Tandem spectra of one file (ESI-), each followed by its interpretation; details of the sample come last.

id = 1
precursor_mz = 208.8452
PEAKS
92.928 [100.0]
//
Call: Reads as inorganic or metal-containing ion. This scan alone may not settle the call. Confidence 0.78. tR 0.7 min. Energy setting: 35.

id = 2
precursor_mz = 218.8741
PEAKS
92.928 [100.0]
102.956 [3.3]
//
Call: Reads as inorganic or metal-containing ion. This scan alone may not settle the call. Confidence 0.78. tR 0.7 min. Energy setting: 35.

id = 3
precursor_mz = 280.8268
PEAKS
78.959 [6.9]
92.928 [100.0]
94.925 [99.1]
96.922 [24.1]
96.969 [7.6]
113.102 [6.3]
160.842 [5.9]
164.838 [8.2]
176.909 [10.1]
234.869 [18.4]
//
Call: Reads as inorganic or metal-containing ion. Confidence 0.80. tR 0.7 min. Energy setting: 35.

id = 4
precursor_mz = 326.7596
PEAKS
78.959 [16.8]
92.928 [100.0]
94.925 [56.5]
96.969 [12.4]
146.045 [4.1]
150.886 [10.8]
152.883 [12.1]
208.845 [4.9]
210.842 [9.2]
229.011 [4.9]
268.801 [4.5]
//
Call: Reads as inorganic or metal-containing ion. Confidence 0.80. tR 0.7 min. Energy setting: 35.

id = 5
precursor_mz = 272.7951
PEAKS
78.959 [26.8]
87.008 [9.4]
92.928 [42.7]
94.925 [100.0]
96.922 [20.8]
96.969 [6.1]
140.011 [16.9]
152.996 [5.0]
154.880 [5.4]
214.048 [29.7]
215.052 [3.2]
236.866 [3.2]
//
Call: Reads as inorganic or metal-containing ion. Confidence 0.80. tR 0.7 min. Energy setting: 35.

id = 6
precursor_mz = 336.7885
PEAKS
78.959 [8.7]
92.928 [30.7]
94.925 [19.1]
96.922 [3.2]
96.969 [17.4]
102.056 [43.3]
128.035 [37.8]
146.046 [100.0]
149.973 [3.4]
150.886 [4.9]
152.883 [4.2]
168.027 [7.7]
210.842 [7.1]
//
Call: Reads as inorganic or metal-containing ion. This scan alone may not settle the call. Confidence 0.78. tR 0.7 min. Energy setting: 35.

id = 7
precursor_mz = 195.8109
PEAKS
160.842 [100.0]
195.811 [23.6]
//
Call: Reads as inorganic or metal-containing ion. Confidence 0.80. tR 0.7 min. Energy setting: 35.

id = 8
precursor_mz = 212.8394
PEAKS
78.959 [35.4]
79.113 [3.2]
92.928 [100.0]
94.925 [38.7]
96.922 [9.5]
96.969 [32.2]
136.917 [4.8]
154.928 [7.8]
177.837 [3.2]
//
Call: Reads as inorganic or metal-containing ion. Confidence 0.80. The spectrum may be mixed. tR 0.7 min. Energy setting: 35.

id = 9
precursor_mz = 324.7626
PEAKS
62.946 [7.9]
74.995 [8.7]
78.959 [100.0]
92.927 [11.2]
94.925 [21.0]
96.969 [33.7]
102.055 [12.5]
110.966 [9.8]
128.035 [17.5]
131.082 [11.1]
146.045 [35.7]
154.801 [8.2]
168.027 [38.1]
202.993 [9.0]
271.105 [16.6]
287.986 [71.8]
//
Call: Reads as inorganic or metal-containing ion. This scan alone may not settle the call. Confidence 0.78. tR 0.7 min. Energy setting: 35.

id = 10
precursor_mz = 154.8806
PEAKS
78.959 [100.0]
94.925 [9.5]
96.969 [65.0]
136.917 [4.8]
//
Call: Reads as inorganic or metal-containing ion. Confidence 0.80. The spectrum may be mixed. tR 0.7 min. Energy setting: 35.

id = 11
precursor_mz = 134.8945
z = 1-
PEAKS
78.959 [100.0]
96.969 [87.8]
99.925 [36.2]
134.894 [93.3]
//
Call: Reads as inorganic or metal-containing ion. Confidence 0.80. tR 0.7 min. Energy setting: 35.

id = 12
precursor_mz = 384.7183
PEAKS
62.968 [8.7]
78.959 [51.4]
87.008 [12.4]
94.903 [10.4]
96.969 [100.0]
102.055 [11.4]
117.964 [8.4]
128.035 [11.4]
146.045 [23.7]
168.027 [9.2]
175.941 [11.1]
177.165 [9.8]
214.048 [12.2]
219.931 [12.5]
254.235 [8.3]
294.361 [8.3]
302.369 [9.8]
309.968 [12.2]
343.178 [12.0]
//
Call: Reads as inorganic or metal-containing ion. Confidence 0.80. The spectrum may be mixed. tR 0.7 min. Energy setting: 35.

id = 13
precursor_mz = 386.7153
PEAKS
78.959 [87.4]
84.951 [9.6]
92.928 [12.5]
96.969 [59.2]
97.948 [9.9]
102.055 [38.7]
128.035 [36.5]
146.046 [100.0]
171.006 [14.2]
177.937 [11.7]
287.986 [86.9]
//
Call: Reads as inorganic or metal-containing ion. This scan alone may not settle the call. Confidence 0.78. The spectrum may be mixed. tR 0.7 min. Energy setting: 35.

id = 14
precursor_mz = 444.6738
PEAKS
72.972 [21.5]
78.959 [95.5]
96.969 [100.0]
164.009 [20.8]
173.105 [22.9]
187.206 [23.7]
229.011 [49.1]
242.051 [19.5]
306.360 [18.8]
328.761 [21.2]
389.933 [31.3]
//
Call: Reads as inorganic or metal-containing ion. Confidence 0.80. tR 0.7 min. Energy setting: 35.

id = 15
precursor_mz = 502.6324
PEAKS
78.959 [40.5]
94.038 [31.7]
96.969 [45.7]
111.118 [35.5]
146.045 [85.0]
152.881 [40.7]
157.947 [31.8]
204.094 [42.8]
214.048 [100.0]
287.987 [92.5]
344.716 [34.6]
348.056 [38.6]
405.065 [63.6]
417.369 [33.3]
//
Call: Reads as inorganic or metal-containing ion. This scan alone may not settle the call. Confidence 0.78. The spectrum may be mixed. tR 0.7 min. Energy setting: 35.

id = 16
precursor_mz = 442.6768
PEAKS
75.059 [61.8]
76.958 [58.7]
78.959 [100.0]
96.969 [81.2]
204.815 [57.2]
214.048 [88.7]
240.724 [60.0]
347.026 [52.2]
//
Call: Reads as inorganic or metal-containing ion. Confidence 0.65. tR 0.7 min. Energy setting: 35.

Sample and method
Organism or sample type: Vibrio cholerae
Acquired on: Thermo Fusion Orbitrap
Run details: strain: N16961 background; material: bacterial cells; method: rp neg; factor: mutanat; sample source: Bacterial origin
Dataset: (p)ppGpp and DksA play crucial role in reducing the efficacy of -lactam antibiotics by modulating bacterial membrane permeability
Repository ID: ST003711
